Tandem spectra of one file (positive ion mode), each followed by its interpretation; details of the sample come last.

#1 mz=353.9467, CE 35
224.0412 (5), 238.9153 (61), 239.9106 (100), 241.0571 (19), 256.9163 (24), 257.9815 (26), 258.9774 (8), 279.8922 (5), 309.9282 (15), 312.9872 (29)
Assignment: Reads as inorganic or metal-containing ion. It comes off at 9.8 min.

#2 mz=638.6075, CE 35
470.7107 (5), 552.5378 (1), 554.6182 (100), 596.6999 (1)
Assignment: Ion formula probably C40H80NO4+. It comes off at 11.0 min.

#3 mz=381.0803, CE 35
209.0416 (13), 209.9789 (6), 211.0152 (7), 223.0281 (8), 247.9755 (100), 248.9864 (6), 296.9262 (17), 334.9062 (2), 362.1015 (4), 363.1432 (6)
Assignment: Reads as inorganic or metal-containing ion. It comes off at 11.7 min.

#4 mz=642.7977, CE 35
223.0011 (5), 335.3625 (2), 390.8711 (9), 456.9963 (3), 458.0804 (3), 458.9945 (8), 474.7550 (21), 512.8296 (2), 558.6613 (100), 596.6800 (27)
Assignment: Reads as inorganic or metal-containing ion. It comes off at 11.7 min.

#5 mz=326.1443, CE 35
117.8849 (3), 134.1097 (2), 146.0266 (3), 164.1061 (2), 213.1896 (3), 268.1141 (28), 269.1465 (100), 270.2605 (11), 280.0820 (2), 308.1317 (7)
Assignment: Candidate ion formulas, none certain: C12H24NO9+ 0.84. The first would be C12H23NO9 as [M+H]+. It comes off at 14.0 min.

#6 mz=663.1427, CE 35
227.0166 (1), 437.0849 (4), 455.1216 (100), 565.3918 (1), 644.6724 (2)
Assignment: Candidate ion formulas, none certain: C42H25F2O4S+ 0.13. It comes off at 16.0 min.

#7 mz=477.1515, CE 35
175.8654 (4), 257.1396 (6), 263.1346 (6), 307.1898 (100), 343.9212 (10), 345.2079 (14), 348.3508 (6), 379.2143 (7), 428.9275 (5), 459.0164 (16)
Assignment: Ion formula probably C23H29N2O5S2+. It comes off at 20.9 min.

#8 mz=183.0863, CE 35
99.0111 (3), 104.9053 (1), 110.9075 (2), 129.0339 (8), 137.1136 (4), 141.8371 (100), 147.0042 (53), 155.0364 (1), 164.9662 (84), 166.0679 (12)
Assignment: Ion formula probably C6H15O6+. Some main peaks are unassigned, so the spectrum may be mixed. It comes off at 24.3 min.

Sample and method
Listed for the study as a whole: Petroselinum crispum, blank sample
Mass spectrometer: LTQ-FT (Thermo Fisher Scientific)
Run details: treatment: cultivation shelf grown; organism: Petroselinum crispum; tissue: shoot; cultivar: Paramount
Project: LC-MS analysis of parsley
